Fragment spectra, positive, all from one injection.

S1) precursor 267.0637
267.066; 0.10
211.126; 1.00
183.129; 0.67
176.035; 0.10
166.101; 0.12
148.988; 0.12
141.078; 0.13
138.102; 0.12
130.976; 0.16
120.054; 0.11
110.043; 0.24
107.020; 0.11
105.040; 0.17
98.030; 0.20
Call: By mass alone: 141.078 C5H9N4O+. RT 36 s.

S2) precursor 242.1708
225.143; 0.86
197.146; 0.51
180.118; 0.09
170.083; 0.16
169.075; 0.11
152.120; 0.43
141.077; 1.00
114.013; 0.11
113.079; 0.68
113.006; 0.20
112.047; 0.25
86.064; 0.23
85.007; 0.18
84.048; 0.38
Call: Neutral losses: NH3 to 225.143. By mass alone: 141.077 C5H9N4O+. RT 42 s.

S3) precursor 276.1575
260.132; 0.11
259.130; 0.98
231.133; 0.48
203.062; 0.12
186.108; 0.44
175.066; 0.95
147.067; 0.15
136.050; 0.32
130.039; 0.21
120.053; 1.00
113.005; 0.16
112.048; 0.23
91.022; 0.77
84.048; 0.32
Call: Neutral losses: NH3 to 259.130. By mass alone: 147.067 C7H7N4+. RT 44 s.

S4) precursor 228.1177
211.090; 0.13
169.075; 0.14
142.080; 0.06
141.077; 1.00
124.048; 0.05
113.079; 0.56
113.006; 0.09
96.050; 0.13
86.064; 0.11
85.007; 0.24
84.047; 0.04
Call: Neutral losses: NH3 to 211.090. RT 44 s.

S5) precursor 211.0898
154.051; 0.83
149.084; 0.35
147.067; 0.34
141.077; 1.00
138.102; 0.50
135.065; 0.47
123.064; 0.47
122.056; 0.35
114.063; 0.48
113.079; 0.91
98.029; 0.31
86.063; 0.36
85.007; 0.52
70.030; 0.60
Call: By mass alone: 141.077 C5H9N4O+, 138.102 C7H12N3+. RT 49 s.

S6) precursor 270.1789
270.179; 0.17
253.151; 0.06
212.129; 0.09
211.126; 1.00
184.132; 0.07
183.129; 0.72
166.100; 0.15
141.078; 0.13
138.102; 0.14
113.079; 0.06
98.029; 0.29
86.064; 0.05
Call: Unknown. RT 52 s.

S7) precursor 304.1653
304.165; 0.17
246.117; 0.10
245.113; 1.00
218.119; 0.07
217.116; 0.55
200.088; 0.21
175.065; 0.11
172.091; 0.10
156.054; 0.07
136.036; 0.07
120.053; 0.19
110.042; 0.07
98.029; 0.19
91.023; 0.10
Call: Reads as magnesium adduct ion (MgC14H29O3Cl+). (p = 0.91). RT 63 s.

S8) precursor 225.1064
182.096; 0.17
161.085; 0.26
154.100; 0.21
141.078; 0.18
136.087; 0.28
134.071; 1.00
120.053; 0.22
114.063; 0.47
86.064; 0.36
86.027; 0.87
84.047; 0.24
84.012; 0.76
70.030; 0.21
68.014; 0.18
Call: Not annotated. RT 79 s.

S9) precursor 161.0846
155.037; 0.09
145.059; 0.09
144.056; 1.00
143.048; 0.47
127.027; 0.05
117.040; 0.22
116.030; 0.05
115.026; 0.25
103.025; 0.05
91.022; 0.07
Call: Reads as calcium adduct ion (CaC6H17O2+). (p = 0.61). RT 80 s.

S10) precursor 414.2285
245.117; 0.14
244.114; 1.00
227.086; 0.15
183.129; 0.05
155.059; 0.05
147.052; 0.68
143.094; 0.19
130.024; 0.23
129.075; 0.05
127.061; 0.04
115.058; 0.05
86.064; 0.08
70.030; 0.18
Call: Reads as magnesium adduct ion (MgC18H36N3O4S+). (p = 0.63). RT 81 s.

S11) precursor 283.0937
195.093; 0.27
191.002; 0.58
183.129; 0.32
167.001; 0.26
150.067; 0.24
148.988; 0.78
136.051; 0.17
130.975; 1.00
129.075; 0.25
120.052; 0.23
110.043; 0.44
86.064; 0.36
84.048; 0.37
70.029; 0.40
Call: By mass alone: 70.029 C3H4NO+. RT 86 s.

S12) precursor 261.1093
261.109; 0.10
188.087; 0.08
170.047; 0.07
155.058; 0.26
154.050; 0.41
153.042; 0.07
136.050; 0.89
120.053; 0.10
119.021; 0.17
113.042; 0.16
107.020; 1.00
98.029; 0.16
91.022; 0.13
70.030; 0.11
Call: By mass alone: 154.050 C7H8NO3+, 136.050 C6H6N3O+. RT 89 s.

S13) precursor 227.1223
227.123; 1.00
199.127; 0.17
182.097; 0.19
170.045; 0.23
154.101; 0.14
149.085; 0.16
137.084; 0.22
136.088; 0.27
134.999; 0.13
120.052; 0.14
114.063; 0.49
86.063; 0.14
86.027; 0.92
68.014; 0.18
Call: The ion at 114.063 would be the monomer if this is a proton-bound dimer. Neutral losses: CO to 199.127. By mass alone: 68.014 C3H2NO+. RT 90 s.

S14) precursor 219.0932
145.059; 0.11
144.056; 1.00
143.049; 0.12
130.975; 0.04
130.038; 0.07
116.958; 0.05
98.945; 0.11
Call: Likely inorganic or metal-containing ion. A better scan would help confirm this. (p = 0.78). RT 104 s.

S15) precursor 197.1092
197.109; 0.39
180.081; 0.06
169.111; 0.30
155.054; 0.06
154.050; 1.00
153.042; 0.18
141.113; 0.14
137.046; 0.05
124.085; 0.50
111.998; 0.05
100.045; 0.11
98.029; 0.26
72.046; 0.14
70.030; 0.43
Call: Unassigned. RT 110 s.

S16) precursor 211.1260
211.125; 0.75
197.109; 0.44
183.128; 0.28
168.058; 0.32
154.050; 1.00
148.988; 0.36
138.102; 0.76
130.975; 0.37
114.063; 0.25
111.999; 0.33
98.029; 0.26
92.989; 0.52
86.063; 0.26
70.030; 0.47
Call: Unknown. RT 111 s.

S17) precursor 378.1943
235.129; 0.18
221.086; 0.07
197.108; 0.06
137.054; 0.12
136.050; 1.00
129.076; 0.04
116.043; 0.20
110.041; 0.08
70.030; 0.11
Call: Reads as magnesium adduct ion (MgC11H31N4O7Na+). (p = 0.76). RT 115 s.

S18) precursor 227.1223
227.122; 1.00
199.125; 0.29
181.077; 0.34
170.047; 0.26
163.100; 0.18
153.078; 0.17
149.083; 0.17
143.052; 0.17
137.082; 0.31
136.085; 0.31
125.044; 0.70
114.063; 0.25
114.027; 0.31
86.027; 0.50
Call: No confident match or formula. RT 120 s.

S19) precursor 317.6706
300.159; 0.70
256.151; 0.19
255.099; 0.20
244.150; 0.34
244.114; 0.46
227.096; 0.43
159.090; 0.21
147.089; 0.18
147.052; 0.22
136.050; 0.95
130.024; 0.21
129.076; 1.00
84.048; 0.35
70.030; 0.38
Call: Unknown. RT 134 s.

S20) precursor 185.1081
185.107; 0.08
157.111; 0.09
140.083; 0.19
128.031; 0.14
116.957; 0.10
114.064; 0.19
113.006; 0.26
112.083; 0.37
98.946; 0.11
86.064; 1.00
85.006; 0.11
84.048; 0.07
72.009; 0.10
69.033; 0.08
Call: Not annotated. RT 135 s.

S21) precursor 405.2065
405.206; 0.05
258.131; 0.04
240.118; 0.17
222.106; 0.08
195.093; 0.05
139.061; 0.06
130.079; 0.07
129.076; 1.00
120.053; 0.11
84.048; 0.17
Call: Reads as magnesium adduct ion (MgC14H34N2O8Na+). (p = 0.58). RT 138 s.

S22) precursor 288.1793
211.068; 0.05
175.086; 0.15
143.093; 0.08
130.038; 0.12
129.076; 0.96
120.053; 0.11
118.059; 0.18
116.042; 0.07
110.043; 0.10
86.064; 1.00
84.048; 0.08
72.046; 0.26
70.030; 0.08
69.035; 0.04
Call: Reads as magnesium adduct ion (MgC11H26N3O4+). (p = 0.55). RT 138 s.

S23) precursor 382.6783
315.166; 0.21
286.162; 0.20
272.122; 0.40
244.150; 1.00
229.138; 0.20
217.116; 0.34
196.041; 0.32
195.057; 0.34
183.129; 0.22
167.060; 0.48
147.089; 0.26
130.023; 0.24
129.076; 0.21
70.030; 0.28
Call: Unknown. RT 142 s.

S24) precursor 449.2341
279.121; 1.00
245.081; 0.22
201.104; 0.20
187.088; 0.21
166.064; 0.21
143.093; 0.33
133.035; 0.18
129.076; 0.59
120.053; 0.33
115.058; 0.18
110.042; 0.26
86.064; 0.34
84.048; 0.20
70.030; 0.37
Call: By mass alone: 143.093 C5H11N4O+. RT 150 s.

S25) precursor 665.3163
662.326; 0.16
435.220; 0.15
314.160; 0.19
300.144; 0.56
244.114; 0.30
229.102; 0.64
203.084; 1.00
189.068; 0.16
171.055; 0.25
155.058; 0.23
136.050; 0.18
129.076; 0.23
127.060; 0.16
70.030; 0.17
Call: Not annotated. RT 151 s.

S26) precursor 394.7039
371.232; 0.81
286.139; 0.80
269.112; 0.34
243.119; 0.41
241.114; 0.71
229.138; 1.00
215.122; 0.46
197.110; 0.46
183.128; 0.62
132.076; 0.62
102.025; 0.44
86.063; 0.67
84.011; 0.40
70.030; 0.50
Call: No annotation. RT 159 s.

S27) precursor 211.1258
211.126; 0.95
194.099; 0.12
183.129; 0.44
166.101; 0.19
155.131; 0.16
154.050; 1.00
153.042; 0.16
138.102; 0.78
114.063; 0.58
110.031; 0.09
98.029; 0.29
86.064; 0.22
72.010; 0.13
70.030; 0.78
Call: Neutral losses: NH3 to 194.099. RT 161 s.

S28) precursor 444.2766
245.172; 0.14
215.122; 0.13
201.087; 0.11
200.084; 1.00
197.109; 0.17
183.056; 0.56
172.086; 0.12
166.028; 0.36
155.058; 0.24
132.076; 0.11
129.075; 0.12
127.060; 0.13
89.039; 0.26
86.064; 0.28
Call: By mass alone: 89.039 C7H5+. RT 164 s.

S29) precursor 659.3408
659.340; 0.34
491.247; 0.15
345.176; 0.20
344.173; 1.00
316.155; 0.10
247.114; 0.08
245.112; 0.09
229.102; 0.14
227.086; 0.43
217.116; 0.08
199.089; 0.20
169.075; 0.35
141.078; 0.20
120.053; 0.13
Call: Tentative composition C32H47N6O9+. This spectrum alone may not be enough to confirm it. (p = 0.74). RT 182 s.
Chance of each structure for C32H46N6O9 [M+H]+: CC(N)C(=O)N1CCCC1C(=O)NC(Cc1ccccc1)C(=O)N1CCCC1C(=O)NC(CCC(=O)O)C(=O)NC(C(=O)O)C(C)C (in silico) (15%); none of these (85%)
Assigned peaks: 659.340: C32H47N6O9+ precursor; 491.247: C19H35N6O9+; 344.173: C17H22N5O3+; 247.114: C7H15N6O4+; 169.075: C11H9N2+; 141.078: C5H9N4O+

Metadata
Organism or sample type: Staphylococcus sp.
MS platform: impact HD
Preparation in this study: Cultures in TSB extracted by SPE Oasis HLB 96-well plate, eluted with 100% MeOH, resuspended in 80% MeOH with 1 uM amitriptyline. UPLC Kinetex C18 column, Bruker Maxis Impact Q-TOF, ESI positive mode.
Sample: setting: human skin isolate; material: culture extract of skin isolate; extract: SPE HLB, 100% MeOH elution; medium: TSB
Study: Human Skin Microbiome Isolates
Accession: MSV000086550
